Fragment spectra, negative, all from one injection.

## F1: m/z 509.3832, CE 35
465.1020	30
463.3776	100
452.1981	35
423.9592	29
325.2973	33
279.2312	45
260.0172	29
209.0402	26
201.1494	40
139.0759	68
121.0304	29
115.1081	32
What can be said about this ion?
Tentative composition C30H53O6-. The spectrum may be mixed. Retention 3.6 min.
Assigned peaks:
- 121.0304: C7H5O2-
- 139.0759: C8H11O2-
- 201.1494: C11H21O3-
- 279.2312: C18H31O2-
- 463.3776: C29H51O4- (CH2O2 lost)

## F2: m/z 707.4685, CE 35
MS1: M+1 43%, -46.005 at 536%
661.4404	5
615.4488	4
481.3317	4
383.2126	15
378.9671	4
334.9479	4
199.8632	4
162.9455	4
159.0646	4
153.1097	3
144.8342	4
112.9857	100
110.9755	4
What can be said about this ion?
Tentative composition C40H67O10-. A better scan would help confirm this. Some main peaks are unassigned, so the spectrum may be mixed. Retention 3.6 min.

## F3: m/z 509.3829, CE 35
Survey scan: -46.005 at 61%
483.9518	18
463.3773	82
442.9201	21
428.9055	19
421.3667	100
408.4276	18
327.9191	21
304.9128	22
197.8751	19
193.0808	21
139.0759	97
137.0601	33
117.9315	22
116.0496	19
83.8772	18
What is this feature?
Tentative composition C30H53O6-. Retention 3.5 min.
Assigned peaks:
- 137.0601: C8H9O2-
- 139.0759: C8H11O2-
- 421.3667: C27H49O3- (C3H4O3 lost)
- 463.3773: C29H51O4- (CH2O2 lost)

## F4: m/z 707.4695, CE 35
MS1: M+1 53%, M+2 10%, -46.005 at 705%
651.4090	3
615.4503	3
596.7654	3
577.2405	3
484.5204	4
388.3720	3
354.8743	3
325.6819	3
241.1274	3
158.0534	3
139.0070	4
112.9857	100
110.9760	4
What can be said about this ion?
Tentative composition C40H67O10-. A better scan would help confirm this. Some main peaks are unassigned, so the spectrum may be mixed. Retention 3.5 min.

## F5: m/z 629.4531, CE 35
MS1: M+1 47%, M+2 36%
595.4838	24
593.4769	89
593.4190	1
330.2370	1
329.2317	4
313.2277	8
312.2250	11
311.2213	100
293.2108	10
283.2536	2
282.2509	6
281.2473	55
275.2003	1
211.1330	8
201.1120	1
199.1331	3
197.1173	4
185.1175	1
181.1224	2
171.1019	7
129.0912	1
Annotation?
Tentative composition C36H66ClO6-. Retention 3.5 min.
Assigned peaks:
- 171.1019: C9H15O3-
- 211.1330: C12H19O3-
- 281.2473: C18H33O2-
- 293.2108: C18H29O3-
- 311.2213: C18H31O4-
- 329.2317: C18H33O5-
- 593.4769: C36H65O6- (HCl lost)

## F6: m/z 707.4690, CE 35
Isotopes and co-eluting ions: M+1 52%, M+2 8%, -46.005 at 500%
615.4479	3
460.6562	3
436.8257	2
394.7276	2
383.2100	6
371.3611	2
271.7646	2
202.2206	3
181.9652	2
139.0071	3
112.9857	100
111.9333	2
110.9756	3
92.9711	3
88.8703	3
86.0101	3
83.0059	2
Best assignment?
Tentative composition C40H67O10-. A better scan would help confirm this. Some main peaks are unassigned, so the spectrum may be mixed. Retention 3.6 min.

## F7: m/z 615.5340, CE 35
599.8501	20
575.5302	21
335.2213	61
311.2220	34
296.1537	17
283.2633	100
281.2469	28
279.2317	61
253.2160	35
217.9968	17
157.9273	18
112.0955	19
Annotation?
Tentative composition C40H71O4-. Retention 3.5 min.
Assigned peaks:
- 253.2160: C16H29O2-
- 279.2317: C18H31O2-
- 281.2469: C18H33O2-
- 283.2633: C18H35O2-
- 311.2220: C18H31O4-
- 335.2213: C20H31O4-

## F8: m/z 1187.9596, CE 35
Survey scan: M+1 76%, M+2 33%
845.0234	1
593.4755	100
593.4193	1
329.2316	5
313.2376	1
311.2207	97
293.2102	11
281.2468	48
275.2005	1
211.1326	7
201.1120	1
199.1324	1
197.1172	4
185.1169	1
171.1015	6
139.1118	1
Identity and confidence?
Tentative composition C72H131O12-. Another ion of the same compound would help confirm this. Retention 3.6 min.
Assigned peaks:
- 171.1015: C9H15O3-
- 211.1326: C12H19O3-
- 281.2468: C18H33O2-
- 293.2102: C18H29O3-
- 311.2207: C18H31O4-
- 329.2316: C18H33O5-

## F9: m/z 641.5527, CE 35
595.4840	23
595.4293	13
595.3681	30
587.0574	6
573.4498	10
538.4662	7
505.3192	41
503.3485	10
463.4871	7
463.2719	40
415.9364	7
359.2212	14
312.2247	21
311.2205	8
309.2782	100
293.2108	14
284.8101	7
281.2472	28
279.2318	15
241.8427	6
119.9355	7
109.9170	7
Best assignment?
The ion is C42H73O4-. A better scan would help confirm this. The spectrum may be mixed. Retention 3.5 min.

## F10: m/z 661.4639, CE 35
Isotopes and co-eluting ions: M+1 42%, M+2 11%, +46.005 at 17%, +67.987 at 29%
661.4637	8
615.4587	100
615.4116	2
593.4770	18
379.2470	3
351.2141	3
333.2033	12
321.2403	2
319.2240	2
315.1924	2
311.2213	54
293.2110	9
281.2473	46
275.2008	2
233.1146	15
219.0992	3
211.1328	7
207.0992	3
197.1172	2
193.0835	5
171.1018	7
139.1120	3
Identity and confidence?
Tentative composition C37H66NaO8-. Another ion of the same compound would help confirm this. Retention 3.6 min.
Assigned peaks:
- 171.1018: C9H15O3-
- 193.0835: C9H14NaO3-
- 211.1328: C12H19O3-
- 233.1146: C12H18NaO3-
- 615.4587: C36H64NaO6- (CH2O2 lost)
- 661.4637: precursor

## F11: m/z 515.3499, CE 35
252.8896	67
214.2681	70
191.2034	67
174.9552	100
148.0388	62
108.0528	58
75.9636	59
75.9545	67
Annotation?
Tentative composition C29H52ClO5-. Another ion of the same compound would help confirm this. Some main peaks are unassigned, so the spectrum may be mixed. Retention 3.5 min.

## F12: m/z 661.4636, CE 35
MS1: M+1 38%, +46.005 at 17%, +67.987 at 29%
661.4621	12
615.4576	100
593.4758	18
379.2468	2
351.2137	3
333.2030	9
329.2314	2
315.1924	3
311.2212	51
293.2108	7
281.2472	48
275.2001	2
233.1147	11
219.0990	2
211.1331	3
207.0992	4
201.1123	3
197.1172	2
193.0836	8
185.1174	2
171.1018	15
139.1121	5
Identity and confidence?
Tentative composition C37H66NaO8-. Another ion of the same compound would help confirm this. Retention 3.6 min.
Assigned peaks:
- 139.1121: C9H15O-
- 171.1018: C9H15O3-
- 193.0836: C9H14NaO3-
- 207.0992: C10H16NaO3-
- 233.1147: C12H18NaO3-
- 615.4576: C36H64NaO6- (CH2O2 lost)
- 661.4621: precursor

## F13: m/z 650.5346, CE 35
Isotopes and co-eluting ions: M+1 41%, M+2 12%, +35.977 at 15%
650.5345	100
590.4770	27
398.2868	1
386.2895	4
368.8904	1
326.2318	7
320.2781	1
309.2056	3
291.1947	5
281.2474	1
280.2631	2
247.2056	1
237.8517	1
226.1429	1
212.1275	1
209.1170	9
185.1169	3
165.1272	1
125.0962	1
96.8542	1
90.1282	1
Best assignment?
Tentative composition C39H72NO6-. Retention 3.5 min.
Assigned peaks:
- 185.1169: C10H17O3-
- 209.1170: C12H17O3-
- 280.2631: C18H34NO-
- 291.1947: C18H27O3-
- 309.2056: C18H29O4-
- 326.2318: C18H32NO4-
- 386.2895: C21H40NO5-
- 590.4770: C36H64NO5- (C3H8O lost)
- 650.5345: precursor

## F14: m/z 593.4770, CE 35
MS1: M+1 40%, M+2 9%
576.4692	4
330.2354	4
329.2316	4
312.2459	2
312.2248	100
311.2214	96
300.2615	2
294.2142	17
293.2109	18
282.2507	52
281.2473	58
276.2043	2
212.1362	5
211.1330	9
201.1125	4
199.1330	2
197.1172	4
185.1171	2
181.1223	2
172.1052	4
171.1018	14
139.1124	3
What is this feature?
The ion is C36H65O6-. Likely class: Fatty Acyls. Retention 3.5 min.
Assigned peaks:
- 171.1018: C9H15O3-
- 197.1172: C11H17O3-
- 201.1125: C10H17O4-
- 211.1330: C12H19O3-
- 281.2473: C18H33O2-
- 293.2109: C18H29O3-
- 311.2214: C18H31O4-

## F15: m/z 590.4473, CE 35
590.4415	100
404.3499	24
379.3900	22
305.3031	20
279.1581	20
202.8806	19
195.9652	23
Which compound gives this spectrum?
[M-H]- of C32H65NO6S; a weak lead is CC(C)CCCCCCCCCCCC(O)C(CS(=O)(=O)O)NC(=O)C(O)CCCCCCCCCCC(C)C or something close to it. Likely class: Fatty Acyls. A better scan would help confirm this. The spectrum may be mixed. Retention 3.5 min.
Structure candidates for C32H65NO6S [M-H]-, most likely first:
- CC(C)CCCCCCCCCCCC(O)C(CS(=O)(=O)O)NC(=O)C(O)CCCCCCCCCCC(C)C, p=0.40
- CCCCCCCCCCCCCCC(O)C(CS(=O)(=O)O)NC(=O)C(O)CCCCCCCCCCCCC, p=0.21
- none of these, p=0.39
Assigned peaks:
- 279.1581: C16H23O4-
- 379.3900: C26H51O-
- 590.4415: precursor

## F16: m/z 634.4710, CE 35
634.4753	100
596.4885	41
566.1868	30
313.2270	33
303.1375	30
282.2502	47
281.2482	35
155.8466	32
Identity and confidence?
Tentative composition C34H68NO7S-. Another ion of the same compound would help confirm this. Retention 3.6 min.

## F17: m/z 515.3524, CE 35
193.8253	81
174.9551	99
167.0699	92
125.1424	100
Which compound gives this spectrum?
Tentative composition C29H52ClO5-. Another ion of the same compound would help confirm this. Some main peaks are unassigned, so the spectrum may be mixed. Retention 3.6 min.

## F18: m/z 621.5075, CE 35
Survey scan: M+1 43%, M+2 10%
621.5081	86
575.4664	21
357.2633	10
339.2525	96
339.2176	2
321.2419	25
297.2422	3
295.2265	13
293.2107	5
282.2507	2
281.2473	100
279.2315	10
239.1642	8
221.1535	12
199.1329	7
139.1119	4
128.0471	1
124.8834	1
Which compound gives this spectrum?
Tentative composition C38H69O6-. Retention 3.6 min.
Assigned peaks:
- 139.1119: C9H15O-
- 199.1329: C11H19O3-
- 221.1535: C14H21O2-
- 239.1642: C14H23O3-
- 279.2315: C18H31O2-
- 281.2473: C18H33O2-
- 293.2107: C18H29O3-
- 295.2265: C18H31O3-
- 321.2419: C20H33O3-
- 339.2525: C20H35O4-
- 357.2633: C20H37O5-
- 575.4664: C36H63O5- (C2H6O lost)
- 621.5081: precursor

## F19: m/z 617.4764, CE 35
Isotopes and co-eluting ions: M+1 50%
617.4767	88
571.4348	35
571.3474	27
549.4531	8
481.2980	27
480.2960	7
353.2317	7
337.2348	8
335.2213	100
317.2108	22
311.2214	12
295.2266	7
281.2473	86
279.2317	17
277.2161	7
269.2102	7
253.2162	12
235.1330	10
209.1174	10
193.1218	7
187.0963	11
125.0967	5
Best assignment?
Tentative composition C38H65O6-. Retention 3.6 min.
Assigned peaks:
- 125.0967: C8H13O-
- 187.0963: C9H15O4-
- 193.1218: C12H17O2-
- 209.1174: C12H17O3-
- 235.1330: C14H19O3-
- 253.2162: C16H29O2-
- 269.2102: C16H29O3-
- 277.2161: C18H29O2-
- 279.2317: C18H31O2-
- 281.2473: C18H33O2-
- 295.2266: C18H31O3-
- 311.2214: C18H31O4-
- 317.2108: C20H29O3-
- 335.2213: C20H31O4-
- 337.2348: C20H33O4-
- 353.2317: C20H33O5-
- 549.4531: C34H61O5- (C4H4O lost)
- 571.4348: C36H59O5- (C2H6O lost)
- 617.4767: precursor

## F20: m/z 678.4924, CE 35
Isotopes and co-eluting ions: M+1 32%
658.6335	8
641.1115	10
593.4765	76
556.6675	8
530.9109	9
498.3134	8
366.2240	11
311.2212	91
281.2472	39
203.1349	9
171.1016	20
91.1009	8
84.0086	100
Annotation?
Tentative formulas, best first: C39H68NO8-, score 0.68; C36H72NO8S-, score 0.15. If right, neutral C39H69NO8, [M-H]-. If C39H68NO8-: fragments: 593.4765 C36H65O6-, 311.2212 C18H31O4-, 281.2472 C18H33O2-, 171.1016 C9H15O3-, 84.0086 C3H2NO2-. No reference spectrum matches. Retention 3.6 min.

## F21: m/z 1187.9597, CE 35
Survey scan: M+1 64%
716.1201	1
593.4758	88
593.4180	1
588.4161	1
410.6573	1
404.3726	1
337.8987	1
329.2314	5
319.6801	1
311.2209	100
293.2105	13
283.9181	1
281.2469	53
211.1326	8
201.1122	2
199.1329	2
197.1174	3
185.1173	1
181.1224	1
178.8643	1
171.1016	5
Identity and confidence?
Tentative composition C72H131O12-. Another ion of the same compound would help confirm this. Retention 3.5 min.
Assigned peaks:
- 171.1016: C9H15O3-
- 211.1326: C12H19O3-
- 281.2469: C18H33O2-
- 293.2105: C18H29O3-
- 311.2209: C18H31O4-
- 329.2314: C18H33O5-

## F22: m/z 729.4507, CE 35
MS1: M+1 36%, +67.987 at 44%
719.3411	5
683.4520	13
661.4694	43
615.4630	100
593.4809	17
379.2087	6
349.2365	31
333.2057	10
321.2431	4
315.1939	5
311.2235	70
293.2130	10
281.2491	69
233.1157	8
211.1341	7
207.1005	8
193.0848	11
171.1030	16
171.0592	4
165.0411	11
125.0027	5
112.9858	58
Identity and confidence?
Tentative composition C40H66NaO10-. Another ion of the same compound would help confirm this. Retention 3.6 min.
Assigned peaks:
- 112.9858: C2H2NaO4-
- 165.0411: C5H9O6-
- 171.1030: C9H15O3-
- 211.1341: C12H19O3-
- 281.2491: C18H33O2-
- 293.2130: C18H29O3-
- 311.2235: C18H31O4-
- 321.2431: C20H33O3-
- 593.4809: C36H65O6-
- 683.4520: C39H64NaO8- (CH2O2 lost)

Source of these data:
Organism or sample type: Homo sapiens
Instrument: Obitrap ID-X Tribrid
Study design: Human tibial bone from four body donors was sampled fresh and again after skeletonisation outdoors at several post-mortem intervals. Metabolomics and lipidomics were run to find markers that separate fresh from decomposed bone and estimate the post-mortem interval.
Material: tibial bone
Time: 872 days post-mortem
Clinical group: deceased body donor
Decomposition stage: Skeletonised
Method: HILIC, negative ESI, metabolomics
Dataset: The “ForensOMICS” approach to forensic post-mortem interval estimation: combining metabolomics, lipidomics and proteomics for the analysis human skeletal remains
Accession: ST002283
